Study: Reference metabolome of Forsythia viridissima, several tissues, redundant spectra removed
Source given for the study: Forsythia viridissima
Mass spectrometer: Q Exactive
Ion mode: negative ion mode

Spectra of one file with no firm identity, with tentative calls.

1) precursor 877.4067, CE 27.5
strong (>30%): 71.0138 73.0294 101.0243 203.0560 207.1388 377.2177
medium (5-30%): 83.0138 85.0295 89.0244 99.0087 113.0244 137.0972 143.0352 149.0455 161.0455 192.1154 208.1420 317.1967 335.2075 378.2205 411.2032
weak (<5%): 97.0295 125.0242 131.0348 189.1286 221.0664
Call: Tentative composition C41H65O20-. Confidence 0.63.
Peak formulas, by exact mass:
- 411.2032 C21H31O8-
- 377.2177 C18H33O8-
- 335.2075 C16H31O7-
- 317.1967 C16H29O6-
- 221.0664 C8H13O7-
- 207.1388 C13H19O2-
- 203.0560 C8H11O6-
- 192.1154 C12H16O2-•
- 189.1286 C13H17O-
- 161.0455 C6H9O5-
- 149.0455 C5H9O5-
- 143.0352 C6H7O4-
- 137.0972 C9H13O-
- 113.0244 C5H5O3-
- 101.0243 C4H5O3-
- 99.0087 C4H3O3-
- 89.0244 C3H5O3-
- 85.0295 C4H5O2-
- 83.0138 C4H3O2-
- 73.0294 C3H5O2-
- 71.0138 C3H3O2-

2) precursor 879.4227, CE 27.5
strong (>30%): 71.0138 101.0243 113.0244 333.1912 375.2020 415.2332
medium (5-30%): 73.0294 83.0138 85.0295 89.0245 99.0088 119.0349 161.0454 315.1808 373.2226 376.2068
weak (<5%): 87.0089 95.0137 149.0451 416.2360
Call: Tentative composition C41H67O20-. Confidence 0.58.
Peak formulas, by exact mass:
- 161.0454 C6H9O5-
- 119.0349 C4H7O4-
- 113.0244 C5H5O3-
- 101.0243 C4H5O3-
- 99.0088 C4H3O3-
- 95.0137 C5H3O2-
- 89.0245 C3H5O3-
- 85.0295 C4H5O2-
- 83.0138 C4H3O2-
- 73.0294 C3H5O2-
- 71.0138 C3H3O2-

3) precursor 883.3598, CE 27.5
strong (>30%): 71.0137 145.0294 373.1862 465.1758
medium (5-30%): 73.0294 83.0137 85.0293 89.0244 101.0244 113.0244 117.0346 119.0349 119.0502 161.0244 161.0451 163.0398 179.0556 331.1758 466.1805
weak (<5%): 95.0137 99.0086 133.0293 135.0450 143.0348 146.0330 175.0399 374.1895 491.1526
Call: The ion is C42H59O20-. Confidence 0.98.
Peak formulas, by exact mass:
- 179.0556 C6H11O6-
- 163.0398 C9H7O3-
- 161.0451 C6H9O5-
- 161.0244 C9H5O3-
- 145.0294 C9H5O2-
- 133.0293 C8H5O2-
- 119.0502 C8H7O-
- 119.0349 C4H7O4-
- 117.0346 C8H5O-
- 113.0244 C5H5O3-
- 101.0244 C4H5O3-
- 99.0086 C4H3O3-
- 89.0244 C3H5O3-
- 85.0293 C4H5O2-
- 83.0137 C4H3O2-
- 73.0294 C3H5O2-
- 71.0137 C3H3O2-

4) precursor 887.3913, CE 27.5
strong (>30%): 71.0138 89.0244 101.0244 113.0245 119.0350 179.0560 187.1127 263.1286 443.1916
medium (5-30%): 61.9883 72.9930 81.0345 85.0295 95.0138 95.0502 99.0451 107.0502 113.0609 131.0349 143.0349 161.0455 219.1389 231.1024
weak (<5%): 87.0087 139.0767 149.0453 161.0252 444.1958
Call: Tentative composition C42H63O20-. Confidence 0.78.
Peak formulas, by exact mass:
- 263.1286 C15H19O4-
- 231.1024 C14H15O3-
- 219.1389 C14H19O2-
- 187.1127 C13H15O-
- 179.0560 C6H11O6-
- 161.0455 C6H9O5-
- 161.0252 C9H5O3-
- 149.0453 C5H9O5-
- 143.0349 C6H7O4-
- 139.0767 C8H11O2-
- 131.0349 C5H7O4-
- 119.0350 C4H7O4-
- 113.0609 C6H9O2-
- 113.0245 C5H5O3-
- 107.0502 C7H7O-
- 101.0244 C4H5O3-
- 99.0451 C5H7O2-
- 95.0502 C6H7O-
- 95.0138 C5H3O2-
- 89.0244 C3H5O3-
- 87.0087 C3H3O3-
- 85.0295 C4H5O2-
- 81.0345 C5H5O-
- 72.9930 C2HO3-
- 71.0138 C3H3O2-

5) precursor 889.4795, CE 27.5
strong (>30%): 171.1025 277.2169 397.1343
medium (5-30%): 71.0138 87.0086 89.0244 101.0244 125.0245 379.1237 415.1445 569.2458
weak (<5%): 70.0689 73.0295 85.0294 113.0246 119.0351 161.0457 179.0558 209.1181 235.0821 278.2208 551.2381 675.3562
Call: Tentative composition C44H73O18-. Confidence 0.64.
Peak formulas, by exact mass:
- 569.2458 C24H41O15-
- 235.0821 C9H15O7-
- 171.1025 C9H15O3-
- 161.0457 C6H9O5-
- 125.0245 C6H5O3-
- 113.0246 C5H5O3-
- 101.0244 C4H5O3-
- 89.0244 C3H5O3-
- 87.0086 C3H3O3-
- 85.0294 C4H5O2-
- 71.0138 C3H3O2-

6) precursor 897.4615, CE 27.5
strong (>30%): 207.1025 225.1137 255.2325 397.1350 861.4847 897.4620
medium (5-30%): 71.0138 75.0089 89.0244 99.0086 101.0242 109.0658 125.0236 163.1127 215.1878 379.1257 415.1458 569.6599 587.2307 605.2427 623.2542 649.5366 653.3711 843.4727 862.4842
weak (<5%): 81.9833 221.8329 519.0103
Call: Neutral losses: HCl to 861.4847. Small ions: 109.0658 C7H9O-, 101.0242 C4H5O3-, 99.0086 C4H3O3-, 89.0244 C3H5O3-, 75.0089 C2H3O3-, 71.0138 C3H3O2-. Formula: undetermined. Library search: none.

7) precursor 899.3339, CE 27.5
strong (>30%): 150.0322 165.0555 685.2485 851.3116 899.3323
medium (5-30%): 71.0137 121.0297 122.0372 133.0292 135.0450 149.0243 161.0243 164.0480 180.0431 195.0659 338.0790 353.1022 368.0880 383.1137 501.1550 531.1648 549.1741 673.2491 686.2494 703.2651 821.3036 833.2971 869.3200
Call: Ion C45H55O19-, likely [M-H]- of C45H56O19; structure open. Confidence 0.77.
Peak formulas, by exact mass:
- 899.3323 precursor
- 821.3036 C43H49O16- (C2H6O3 lost)
- 501.1550 C29H25O8-
- 383.1137 C21H19O7-
- 195.0659 C10H11O4-
- 165.0555 C9H9O3-
- 161.0243 C9H5O3-
- 150.0322 C8H6O3-•
- 149.0243 C8H5O3-
- 135.0450 C8H7O2-
- 133.0292 C8H5O2-
- 122.0372 C7H6O2-•
- 121.0297 C7H5O2-
- 71.0137 C3H3O2-

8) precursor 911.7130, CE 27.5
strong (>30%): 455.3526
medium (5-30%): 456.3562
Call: Tentative composition C60H95O6-. Likely class: Prenol lipids. Confidence 0.87.
Peak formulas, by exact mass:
- 455.3526 C30H47O3-
